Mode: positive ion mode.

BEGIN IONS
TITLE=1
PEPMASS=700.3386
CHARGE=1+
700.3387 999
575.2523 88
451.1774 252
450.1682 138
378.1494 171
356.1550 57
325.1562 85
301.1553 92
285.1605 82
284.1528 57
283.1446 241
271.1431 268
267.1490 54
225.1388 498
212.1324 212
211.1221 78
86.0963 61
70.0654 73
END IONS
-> Low-mass fragments fit 86.0963 C5H12N+, 70.0654 C4H8N+. Eluted at 287 s.

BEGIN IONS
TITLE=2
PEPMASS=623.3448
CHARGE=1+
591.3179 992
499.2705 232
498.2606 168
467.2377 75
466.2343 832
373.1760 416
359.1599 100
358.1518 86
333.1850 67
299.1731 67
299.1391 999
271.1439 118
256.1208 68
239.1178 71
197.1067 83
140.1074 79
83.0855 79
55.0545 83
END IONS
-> Likely formula C34H46N4O7 ([M+H]+, ion C34H47N4O7+). Estimated probability 0.75. Eluted at 287 s.
Annotated peaks: 591.3179 = C33H43N4O6+ loss of CH4O; 499.2705 = C29H39O7+; 498.2606 = C27H36N3O6+; 466.2343 = C26H32N3O5+; 373.1760 = C20H25N2O5+; 359.1599 = C19H23N2O5+; 333.1850 = C23H25O2+; 299.1391 = C17H19N2O3+; 271.1439 = C16H19N2O2+; 239.1178 = C15H15N2O+; 197.1067 = C13H13N2+; 140.1074 = C8H14NO+; 83.0855 = C6H11+; 55.0545 = C4H7+

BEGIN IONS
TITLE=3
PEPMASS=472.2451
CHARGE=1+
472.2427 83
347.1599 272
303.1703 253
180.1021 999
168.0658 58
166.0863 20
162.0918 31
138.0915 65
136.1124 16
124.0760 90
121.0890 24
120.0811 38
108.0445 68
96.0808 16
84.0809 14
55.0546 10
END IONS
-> Tentative composition C23H35N3NaO6+. Another ion of the same compound would help confirm this. Estimated probability 0.50. Eluted at 289 s.
Annotated peaks: 472.2427 = precursor; 303.1703 = C17H23N2O3+; 180.1021 = C10H14NO2+; 168.0658 = C8H10NO3+; 138.0915 = C8H12NO+; 124.0760 = C7H10NO+; 108.0445 = C6H6NO+

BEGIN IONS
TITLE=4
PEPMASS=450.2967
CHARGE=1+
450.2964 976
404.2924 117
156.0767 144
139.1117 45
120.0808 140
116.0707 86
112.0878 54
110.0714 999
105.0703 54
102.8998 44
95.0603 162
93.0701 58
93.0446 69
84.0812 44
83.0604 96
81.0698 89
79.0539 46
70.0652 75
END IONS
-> Likely formula C24H39N3O5 ([M+H]+, ion C24H40N3O5+). Estimated probability 0.76. Eluted at 290 s.
Annotated peaks: 450.2964 = precursor; 404.2924 = C23H38N3O3+ loss of CH2O2; 156.0767 = C6H10N3O2+; 139.1117 = C9H15O+; 120.0808 = C8H10N+; 116.0707 = C5H10NO2+; 112.0878 = C5H10N3+; 110.0714 = C5H8N3+; 105.0703 = C8H9+; 95.0603 = C5H7N2+; 93.0701 = C7H9+; 93.0446 = C5H5N2+; 84.0812 = C5H10N+; 83.0604 = C4H7N2+; 81.0698 = C6H9+; 79.0539 = C6H7+; 70.0652 = C4H8N+

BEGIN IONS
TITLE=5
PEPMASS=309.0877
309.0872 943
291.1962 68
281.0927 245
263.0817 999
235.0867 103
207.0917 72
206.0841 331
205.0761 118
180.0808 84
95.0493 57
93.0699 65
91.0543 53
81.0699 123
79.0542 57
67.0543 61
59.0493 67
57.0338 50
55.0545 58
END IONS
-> [M+H]+ of C17H12N2O4, probably Flazin, O=C(O)c1cc2c([nH]c3ccccc32)c(-c2ccc(CO)o2)n1. Estimated probability 0.71. Eluted at 292 s.
Annotated peaks: 309.0872 = precursor; 281.0927 = C16H13N2O3+ loss of CO; 263.0817 = C16H11N2O2+ loss of CH2O2; 235.0867 = C15H11N2O+ loss of C2H2O3; 207.0917 = C14H11N2+; 206.0841 = C14H10N2+•; 205.0761 = C14H9N2+; 180.0808 = C13H10N+; 95.0493 = C6H7O+; 91.0543 = C7H7+; 79.0542 = C6H7+; 67.0543 = C5H7+; 57.0338 = C3H5O+
Ranked candidates for C17H12N2O4 [M+H]+: Flazin, O=C(O)c1cc2c([nH]c3ccccc32)c(-c2ccc(CO)o2)n1, p=0.71; other, p=0.29

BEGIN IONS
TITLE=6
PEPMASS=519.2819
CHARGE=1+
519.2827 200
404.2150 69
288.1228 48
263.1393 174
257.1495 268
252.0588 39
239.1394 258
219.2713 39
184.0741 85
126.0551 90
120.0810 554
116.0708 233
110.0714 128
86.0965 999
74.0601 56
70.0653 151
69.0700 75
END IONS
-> Likely formula C26H38N4O7 ([M+H]+, ion C26H39N4O7+). Estimated probability 0.79. Eluted at 292 s.
Annotated peaks: 519.2827 = precursor; 288.1228 = C16H18NO4+; 263.1393 = C14H19N2O3+; 257.1495 = C12H21N2O4+; 239.1394 = C12H19N2O3+; 126.0551 = C6H8NO2+; 120.0810 = C8H10N+; 116.0708 = C5H10NO2+; 110.0714 = C5H8N3+; 86.0965 = C5H12N+; 74.0601 = C3H8NO+; 70.0653 = C4H8N+; 69.0700 = C5H9+
Ranked candidates for C26H38N4O7 [M+H]+: CCC(C)C(NC(=O)C(NC(C)=O)C(C)O)C(=O)NC(Cc1ccccc1)C(=O)N1CCCC1C(=O)O (in silico), p=0.12; other, p=0.88

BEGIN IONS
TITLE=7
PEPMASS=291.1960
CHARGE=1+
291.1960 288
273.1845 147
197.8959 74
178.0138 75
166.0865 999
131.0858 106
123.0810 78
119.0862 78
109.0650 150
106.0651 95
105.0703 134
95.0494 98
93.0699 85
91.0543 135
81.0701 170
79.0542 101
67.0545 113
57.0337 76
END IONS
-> Composition C18H27O3+; not identified further. Estimated probability 0.97. Eluted at 294 s.
Annotated peaks: 291.1960 = precursor; 273.1845 = C18H25O2+ loss of H2O; 131.0858 = C10H11+; 123.0810 = C8H11O+; 119.0862 = C9H11+; 109.0650 = C7H9O+; 105.0703 = C8H9+; 95.0494 = C6H7O+; 93.0699 = C7H9+; 91.0543 = C7H7+; 81.0701 = C6H9+; 79.0542 = C6H7+; 67.0545 = C5H7+; 57.0337 = C3H5O+

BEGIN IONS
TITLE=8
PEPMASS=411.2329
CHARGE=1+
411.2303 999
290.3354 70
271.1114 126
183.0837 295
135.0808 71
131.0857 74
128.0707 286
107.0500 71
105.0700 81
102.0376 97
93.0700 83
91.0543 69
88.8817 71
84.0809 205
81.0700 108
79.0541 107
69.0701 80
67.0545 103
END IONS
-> Low-mass fragments fit 135.0808 C9H11O+, 131.0857 C10H11+, 107.0500 C7H7O+, 105.0700 C8H9+, 93.0700 C7H9+, 91.0543 C7H7+, 84.0809 C5H10N+, 81.0700 C6H9+, 79.0541 C6H7+, 69.0701 C5H9+, 67.0545 C5H7+. Formula candidates: C21H35N2O4S+ 0.10. Eluted at 294 s.

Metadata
Organism: Mus musculus
MS platform: Q Exactive
Study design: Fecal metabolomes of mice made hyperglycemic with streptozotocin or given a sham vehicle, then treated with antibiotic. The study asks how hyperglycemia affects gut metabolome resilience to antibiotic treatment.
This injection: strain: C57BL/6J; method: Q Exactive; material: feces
Study: Hyperglycemic Gut Antibiotic Resilience
